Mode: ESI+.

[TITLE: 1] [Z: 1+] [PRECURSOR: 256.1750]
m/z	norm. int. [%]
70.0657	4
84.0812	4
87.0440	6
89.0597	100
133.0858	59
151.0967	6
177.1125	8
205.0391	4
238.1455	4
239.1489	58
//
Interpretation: [M+NH4]+ of C10H22O6, probably pentaethylene glycol, OCCOCCOCCOCCOCCO. Confidence 0.90. Retention time: 1.0 min.
Peaks:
- m/z 239.1489 C10H23O6+
- m/z 177.1125 C8H17O4+ from *CCOCCOCCOCCO
- m/z 151.0967 C6H15O4+ from *OCCOCCOCCO
- m/z 133.0858 C6H13O3+ from *CCOCCOCCO
- m/z 89.0597 C4H9O2+ from *CCOCCO
- m/z 87.0440 C4H7O2+
Possible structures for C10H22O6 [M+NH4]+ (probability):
- pentaethylene glycol, OCCOCCOCCOCCOCCO: 90%
- other: 10%

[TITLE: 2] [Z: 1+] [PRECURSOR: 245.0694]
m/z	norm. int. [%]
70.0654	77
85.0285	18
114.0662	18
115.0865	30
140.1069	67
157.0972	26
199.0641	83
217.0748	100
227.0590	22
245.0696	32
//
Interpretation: Candidate ion formulas, none certain: C10H14ClN2O3+ (score 0.14, explains 71%). Mass differences fit H2O to 227.0590, CO to 217.0748, CH2O2 to 199.0641. Fragments with one fitting formula: 157.0972 C7H13N2O2+, 115.0865 C5H11N2O+, 85.0285 C4H5O2+, 70.0654 C4H8N+. Possible markers: 70.0654 (proline immonium). Retention time: 0.9 min.

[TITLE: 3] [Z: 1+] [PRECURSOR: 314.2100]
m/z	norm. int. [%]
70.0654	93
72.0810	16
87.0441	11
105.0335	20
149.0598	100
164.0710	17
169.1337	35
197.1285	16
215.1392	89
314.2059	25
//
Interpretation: Fragments with one fitting formula: 87.0441 C4H7O2+, 72.0810 C4H10N+, 70.0654 C4H8N+. Possible markers: 70.0654 (proline immonium). Retention time: 1.2 min.

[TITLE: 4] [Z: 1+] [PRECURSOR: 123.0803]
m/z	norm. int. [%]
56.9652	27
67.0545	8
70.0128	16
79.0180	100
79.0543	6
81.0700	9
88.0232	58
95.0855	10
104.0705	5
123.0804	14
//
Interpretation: C8H11O+; most likely C8H10O as [M+H]+. No structure assigned. Retention time: 1.1 min.

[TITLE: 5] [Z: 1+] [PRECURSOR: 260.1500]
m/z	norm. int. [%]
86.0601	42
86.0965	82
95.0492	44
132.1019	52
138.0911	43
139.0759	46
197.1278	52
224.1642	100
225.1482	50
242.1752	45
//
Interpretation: C12H22NO5+; most likely C12H21NO5 as [M+H]+. No structure assigned. This scan alone may not settle the call. Confidence 0.86. Retention time: 1.1 min.
Peaks:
- m/z 139.0759 C8H11O2+
- m/z 138.0911 C8H12NO+
- m/z 132.1019 C6H14NO2+
- m/z 95.0492 C6H7O+
- m/z 86.0965 C5H12N+
- m/z 86.0601 C4H8NO+

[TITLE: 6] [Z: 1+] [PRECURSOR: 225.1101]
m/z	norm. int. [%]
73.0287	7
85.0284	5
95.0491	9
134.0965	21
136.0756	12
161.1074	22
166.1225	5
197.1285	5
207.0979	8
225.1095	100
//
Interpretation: Fragments with one fitting formula: 161.1074 C10H13N2+, 134.0965 C9H12N+, 85.0284 C4H5O2+, 73.0287 C3H5O2+. Retention time: 1.2 min.

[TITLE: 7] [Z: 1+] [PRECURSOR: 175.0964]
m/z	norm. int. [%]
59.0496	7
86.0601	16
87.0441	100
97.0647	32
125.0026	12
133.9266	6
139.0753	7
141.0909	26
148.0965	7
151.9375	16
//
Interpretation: C8H15O4+; most likely C8H14O4 as [M+H]+. No structure assigned. Confidence 0.79. Retention time: 0.9 min.
Peaks:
- m/z 139.0753 C8H11O2+
- m/z 97.0647 C6H9O+
- m/z 87.0441 C4H7O2+
- m/z 59.0496 C3H7O+

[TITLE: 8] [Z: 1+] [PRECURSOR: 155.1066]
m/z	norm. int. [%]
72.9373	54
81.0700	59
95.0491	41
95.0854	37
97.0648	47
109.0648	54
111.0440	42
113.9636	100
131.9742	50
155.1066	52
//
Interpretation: C9H15O2+; most likely C9H14O2 as [M+H]+. No structure assigned. Confidence 0.89. Retention time: 1.0 min.
Peaks:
- m/z 155.1066 C9H15O2+ precursor
- m/z 111.0440 C6H7O2+
- m/z 109.0648 C7H9O+
- m/z 97.0648 C6H9O+
- m/z 95.0854 C7H11+
- m/z 95.0491 C6H7O+
- m/z 81.0700 C6H9+

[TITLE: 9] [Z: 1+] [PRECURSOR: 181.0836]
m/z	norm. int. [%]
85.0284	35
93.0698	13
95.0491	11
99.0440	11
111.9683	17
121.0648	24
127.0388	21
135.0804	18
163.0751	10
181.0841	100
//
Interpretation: Candidate ion formulas, none certain: C8H14NaO3+ (score 0.13, explains 70%). Fragments with one fitting formula: 85.0284 C4H5O2+. Retention time: 1.0 min.

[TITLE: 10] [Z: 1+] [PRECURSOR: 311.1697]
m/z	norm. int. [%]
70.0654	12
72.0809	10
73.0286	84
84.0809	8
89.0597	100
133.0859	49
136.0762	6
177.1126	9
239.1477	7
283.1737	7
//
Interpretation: Fragments with one fitting formula: 89.0597 C4H9O2+, 84.0809 C5H10N+, 73.0286 C3H5O2+, 72.0809 C4H10N+, 70.0654 C4H8N+. Possible markers: 89.0597 (polyethylene glycol unit). Retention time: 1.1 min.

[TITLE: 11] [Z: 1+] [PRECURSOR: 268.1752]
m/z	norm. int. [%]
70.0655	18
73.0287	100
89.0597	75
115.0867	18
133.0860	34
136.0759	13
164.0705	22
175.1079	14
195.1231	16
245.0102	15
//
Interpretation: C11H26NO6+; most likely C11H22O6 as [M+NH4]+. No structure assigned. Confidence 0.70. Retention time: 1.2 min.
Peaks:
- m/z 195.1231 C8H19O5+
- m/z 133.0860 C6H13O3+
- m/z 89.0597 C4H9O2+
- m/z 73.0287 C3H5O2+
Possible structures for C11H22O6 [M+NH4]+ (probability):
- 3-[2-[2-[2-(2-hydroxyethoxy)ethoxy]ethoxy]ethoxy]propanal, O=CCCOCCOCCOCCOCCO: 7%
- OCCOCCOCCOCCC1OCCO1 (in silico): 5%
- other: 88%

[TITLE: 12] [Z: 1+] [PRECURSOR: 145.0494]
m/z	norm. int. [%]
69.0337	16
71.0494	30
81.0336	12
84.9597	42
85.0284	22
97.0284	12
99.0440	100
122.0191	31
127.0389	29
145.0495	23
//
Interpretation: Best ion formula, uncertain: C6H9O4+. Confidence 0.88. Retention time: 1.0 min.
Peaks:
- m/z 145.0495 C6H9O4+ precursor
- m/z 127.0389 C6H7O3+
- m/z 99.0440 C5H7O2+
- m/z 97.0284 C5H5O2+
- m/z 85.0284 C4H5O2+
- m/z 81.0336 C5H5O+
- m/z 71.0494 C4H7O+
- m/z 69.0337 C4H5O+

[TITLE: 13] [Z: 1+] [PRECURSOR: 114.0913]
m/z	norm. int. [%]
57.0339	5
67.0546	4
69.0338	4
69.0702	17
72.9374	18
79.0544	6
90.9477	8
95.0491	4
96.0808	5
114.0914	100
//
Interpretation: Composition C6H12NO+; not identified further. Confidence 1.00. Retention time: 0.9 min.
Peaks:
- m/z 114.0914 C6H12NO+ precursor
- m/z 96.0808 C6H10N+
- m/z 79.0544 C6H7+
- m/z 69.0702 C5H9+
- m/z 69.0338 C4H5O+
- m/z 67.0546 C5H7+
- m/z 57.0339 C3H5O+

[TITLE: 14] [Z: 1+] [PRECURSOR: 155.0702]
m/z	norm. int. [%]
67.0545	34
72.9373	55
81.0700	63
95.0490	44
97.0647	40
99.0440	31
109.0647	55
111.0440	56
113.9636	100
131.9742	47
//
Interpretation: Composition C8H11O3+; not identified further. Confidence 1.00. Retention time: 1.0 min.
Peaks:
- m/z 111.0440 C6H7O2+
- m/z 109.0647 C7H9O+
- m/z 99.0440 C5H7O2+
- m/z 97.0647 C6H9O+
- m/z 95.0490 C6H7O+
- m/z 81.0700 C6H9+
- m/z 67.0545 C5H7+

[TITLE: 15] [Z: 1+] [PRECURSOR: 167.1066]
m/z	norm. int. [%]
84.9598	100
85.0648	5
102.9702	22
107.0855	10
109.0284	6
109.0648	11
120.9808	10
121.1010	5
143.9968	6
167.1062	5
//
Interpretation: C10H15O2+; most likely C10H14O2 as [M+H]+. No structure assigned. Some main peaks are unassigned, so the spectrum may be mixed. Retention time: 1.2 min.

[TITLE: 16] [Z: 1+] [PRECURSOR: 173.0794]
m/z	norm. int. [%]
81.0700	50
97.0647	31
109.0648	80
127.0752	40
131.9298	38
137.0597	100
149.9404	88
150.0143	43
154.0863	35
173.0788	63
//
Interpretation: Best ion formula, uncertain: C6H14NaO4+. This scan alone may not settle the call. Retention time: 1.0 min.

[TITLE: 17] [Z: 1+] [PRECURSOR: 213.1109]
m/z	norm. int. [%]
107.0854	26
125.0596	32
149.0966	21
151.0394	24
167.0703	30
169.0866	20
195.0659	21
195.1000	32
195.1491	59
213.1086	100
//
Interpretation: Mass differences fit H2O to 195.1000, C2H6O to 167.0703. Fragments with one fitting formula: 169.0866 C9H13O3+, 149.0966 C10H13O+, 107.0854 C8H11+. Retention time: 1.0 min.

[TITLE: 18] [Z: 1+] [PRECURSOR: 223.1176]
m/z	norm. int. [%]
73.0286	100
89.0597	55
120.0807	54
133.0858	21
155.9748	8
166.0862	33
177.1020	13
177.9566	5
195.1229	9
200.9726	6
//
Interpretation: Fragments with one fitting formula: 120.0807 C8H10N+, 89.0597 C4H9O2+, 73.0286 C3H5O2+. Possible markers: 120.0807 (phenylalanine immonium), 89.0597 (polyethylene glycol unit). Retention time: 1.0 min.

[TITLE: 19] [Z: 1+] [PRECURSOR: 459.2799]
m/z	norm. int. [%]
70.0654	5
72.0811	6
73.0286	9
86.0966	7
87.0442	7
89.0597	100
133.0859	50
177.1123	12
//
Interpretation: Tentatively decaethylene glycol, OCCOCCOCCOCCOCCOCCOCCOCCOCCOCCO (C20H42O11, [M+H]+). Confidence 0.66. Retention time: 1.0 min.
Peaks:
- m/z 177.1123 C8H17O4+
- m/z 133.0859 C6H13O3+
- m/z 89.0597 C4H9O2+
- m/z 87.0442 C4H7O2+
- m/z 73.0286 C3H5O2+
Possible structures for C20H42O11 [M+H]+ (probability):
- decaethylene glycol, OCCOCCOCCOCCOCCOCCOCCOCCOCCOCCO: 66%
- other: 34%

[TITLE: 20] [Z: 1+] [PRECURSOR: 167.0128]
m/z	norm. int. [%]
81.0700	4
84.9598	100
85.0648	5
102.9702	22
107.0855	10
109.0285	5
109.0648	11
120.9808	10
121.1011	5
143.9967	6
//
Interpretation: Probably not a sample metabolite as such: calcium adduct ion, CaC5H7N2O2+. Confidence 0.54. Retention time: 1.2 min.

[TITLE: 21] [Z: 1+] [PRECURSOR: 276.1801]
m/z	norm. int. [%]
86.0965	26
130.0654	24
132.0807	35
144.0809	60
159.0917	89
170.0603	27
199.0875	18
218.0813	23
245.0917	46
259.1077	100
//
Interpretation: Best ion formula, uncertain: C13H26NO5+. This scan alone may not settle the call. Some main peaks are unassigned, so the spectrum may be mixed. Retention time: 1.1 min.

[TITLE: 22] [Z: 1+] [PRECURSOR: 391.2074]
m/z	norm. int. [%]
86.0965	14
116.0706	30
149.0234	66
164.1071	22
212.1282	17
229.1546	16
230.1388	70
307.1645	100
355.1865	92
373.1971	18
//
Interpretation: C17H31N2O8+; most likely C17H30N2O8 as [M+H]+. No structure assigned. Likely class: Carboxylic acids and derivatives. This scan alone may not settle the call. Confidence 0.87. Retention time: 1.2 min.
Peaks:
- m/z 373.1971 C17H29N2O7+
- m/z 355.1865 C17H27N2O6+
- m/z 307.1645 C16H23N2O4+
- m/z 230.1388 C11H20NO4+
- m/z 229.1546 C11H21N2O3+
- m/z 212.1282 C11H18NO3+
- m/z 164.1071 C10H14NO+
- m/z 149.0234 C8H5O3+
- m/z 116.0706 C5H10NO2+
- m/z 86.0965 C5H12N+
Possible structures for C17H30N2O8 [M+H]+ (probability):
- CC(C)CC(NCC(=O)C(O)C(O)C(O)CO)C(=O)N1CCCC1C(=O)O (in silico): 12%
- other: 88%

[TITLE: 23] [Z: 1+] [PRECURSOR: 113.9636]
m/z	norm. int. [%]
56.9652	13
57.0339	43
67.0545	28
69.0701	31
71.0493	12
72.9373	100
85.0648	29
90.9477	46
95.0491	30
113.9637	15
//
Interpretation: Probably not a sample metabolite as such: iron adduct ion, FeC2H4NO+. Confidence 0.97. Retention time: 0.9 min.

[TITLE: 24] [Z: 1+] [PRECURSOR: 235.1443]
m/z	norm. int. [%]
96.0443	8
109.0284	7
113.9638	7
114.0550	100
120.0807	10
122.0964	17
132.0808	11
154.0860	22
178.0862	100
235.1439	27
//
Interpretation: Best ion formula, uncertain: C13H19N2O2+. Confidence 0.84. Retention time: 1.1 min.
Peaks:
- m/z 235.1439 C13H19N2O2+ precursor
- m/z 178.0862 C10H12NO2+
- m/z 154.0860 C8H12NO2+
- m/z 132.0808 C9H10N+
- m/z 122.0964 C8H12N+
- m/z 120.0807 C8H10N+
- m/z 114.0550 C5H8NO2+
- m/z 109.0284 C6H5O2+
- m/z 96.0443 C5H6NO+

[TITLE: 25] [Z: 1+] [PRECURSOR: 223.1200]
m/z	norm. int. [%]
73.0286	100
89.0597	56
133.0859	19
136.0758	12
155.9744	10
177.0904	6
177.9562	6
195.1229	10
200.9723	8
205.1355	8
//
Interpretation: Fragments with one fitting formula: 136.0758 C8H10NO+, 89.0597 C4H9O2+, 73.0286 C3H5O2+. Possible markers: 89.0597 (polyethylene glycol unit). Retention time: 1.2 min.

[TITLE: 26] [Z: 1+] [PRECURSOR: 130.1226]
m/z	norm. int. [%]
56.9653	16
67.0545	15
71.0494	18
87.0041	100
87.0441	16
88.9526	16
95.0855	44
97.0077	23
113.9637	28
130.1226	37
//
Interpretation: C7H16NO+; most likely C7H15NO as [M+H]+. No structure assigned. Some main peaks are unassigned, so the spectrum may be mixed. Retention time: 1.1 min.

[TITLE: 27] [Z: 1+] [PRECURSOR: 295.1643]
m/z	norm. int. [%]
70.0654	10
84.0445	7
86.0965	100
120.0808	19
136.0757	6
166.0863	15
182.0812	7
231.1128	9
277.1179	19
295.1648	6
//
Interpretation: [M+H]+ of C15H22N2O4; a weak lead is H-Leu-Tyr-OH, CC(C)CC(N)C(=O)NC(Cc1ccc(O)cc1)C(=O)O or something close to it. Likely class: Carboxylic acids and derivatives. Confidence 0.55. Retention time: 1.1 min.
Peaks:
- m/z 295.1648 C15H23N2O4+ precursor
- m/z 231.1128 C13H15N2O2+
- m/z 182.0812 C9H12NO3+
- m/z 166.0863 C9H12NO2+
- m/z 136.0757 C8H10NO+
- m/z 120.0808 C8H10N+
- m/z 86.0965 C5H12N+
- m/z 84.0445 C4H6NO+
- m/z 70.0654 C4H8N+
Possible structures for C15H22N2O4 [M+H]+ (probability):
- H-Leu-Tyr-OH, CC(C)CC(N)C(=O)NC(Cc1ccc(O)cc1)C(=O)O: 55%
- Ile-Tyr, CCC(C)C(N)C(=O)NC(Cc1ccc(O)cc1)C(=O)O: 11%
- other: 34%

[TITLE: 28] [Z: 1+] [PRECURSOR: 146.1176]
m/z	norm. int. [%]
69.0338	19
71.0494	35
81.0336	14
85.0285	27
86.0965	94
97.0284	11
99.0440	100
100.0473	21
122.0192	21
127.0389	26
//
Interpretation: Composition C7H16NO2+; not identified further. Some main peaks are unassigned, so the spectrum may be mixed. Retention time: 0.9 min.

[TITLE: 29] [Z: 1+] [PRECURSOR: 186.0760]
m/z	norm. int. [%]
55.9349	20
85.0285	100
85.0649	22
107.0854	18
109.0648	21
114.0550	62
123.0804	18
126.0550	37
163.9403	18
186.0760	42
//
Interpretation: Best ion formula, uncertain: C8H12NO4+. Confidence 0.81. Retention time: 1.1 min.
Peaks:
- m/z 186.0760 C8H12NO4+ precursor
- m/z 126.0550 C6H8NO2+
- m/z 114.0550 C5H8NO2+
- m/z 109.0648 C7H9O+
- m/z 85.0649 C5H9O+
- m/z 85.0285 C4H5O2+

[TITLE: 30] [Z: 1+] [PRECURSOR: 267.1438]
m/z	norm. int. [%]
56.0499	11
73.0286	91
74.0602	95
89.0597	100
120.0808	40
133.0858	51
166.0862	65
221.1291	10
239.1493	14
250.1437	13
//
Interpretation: Mass differences fit CO to 239.1493. Fragments with one fitting formula: 120.0808 C8H10N+, 89.0597 C4H9O2+, 74.0602 C3H8NO+, 73.0286 C3H5O2+, 56.0499 C3H6N+. Possible markers: 120.0808 (phenylalanine immonium), 89.0597 (polyethylene glycol unit). Retention time: 0.9 min.

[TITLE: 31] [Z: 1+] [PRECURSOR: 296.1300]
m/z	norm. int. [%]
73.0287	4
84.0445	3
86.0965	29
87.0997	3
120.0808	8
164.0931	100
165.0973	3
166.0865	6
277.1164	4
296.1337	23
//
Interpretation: Fragments with one fitting formula: 120.0808 C8H10N+, 86.0965 C5H12N+. Possible markers: 86.0965 (leucine or isoleucine immonium). Retention time: 0.9 min.

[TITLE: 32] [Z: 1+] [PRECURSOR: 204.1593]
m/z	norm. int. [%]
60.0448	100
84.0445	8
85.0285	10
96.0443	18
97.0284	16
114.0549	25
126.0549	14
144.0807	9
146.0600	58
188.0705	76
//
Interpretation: Best ion formula, uncertain: C10H22NO3+. Some main peaks are unassigned, so the spectrum may be mixed. Retention time: 1.0 min.

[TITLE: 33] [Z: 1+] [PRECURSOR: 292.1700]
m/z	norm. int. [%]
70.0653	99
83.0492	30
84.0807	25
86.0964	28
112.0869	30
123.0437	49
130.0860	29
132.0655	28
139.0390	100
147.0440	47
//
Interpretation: Best ion formula, uncertain: C20H22NO+. Some main peaks are unassigned, so the spectrum may be mixed. Retention time: 1.0 min.

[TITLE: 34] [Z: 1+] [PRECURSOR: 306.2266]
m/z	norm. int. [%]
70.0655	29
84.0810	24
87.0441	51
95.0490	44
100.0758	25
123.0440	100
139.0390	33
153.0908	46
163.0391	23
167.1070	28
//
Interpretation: Best ion formula, uncertain: C15H32NO5+. This spectrum alone may not be enough to confirm it. Confidence 0.54. Retention time: 1.2 min.
Peaks:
- m/z 167.1070 C10H15O2+
- m/z 153.0908 C9H13O2+
- m/z 139.0390 C7H7O3+
- m/z 123.0440 C7H7O2+
- m/z 95.0490 C6H7O+
- m/z 87.0441 C4H7O2+

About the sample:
Source given for the study: environmental samples
Mass spectrometer: Q Exactive
Preparation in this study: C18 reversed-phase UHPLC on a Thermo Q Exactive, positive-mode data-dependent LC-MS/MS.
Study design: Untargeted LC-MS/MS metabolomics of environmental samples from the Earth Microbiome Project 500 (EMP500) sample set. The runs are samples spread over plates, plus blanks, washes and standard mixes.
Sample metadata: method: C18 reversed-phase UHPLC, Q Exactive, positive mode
Data set: EMP 500 Metabolomics
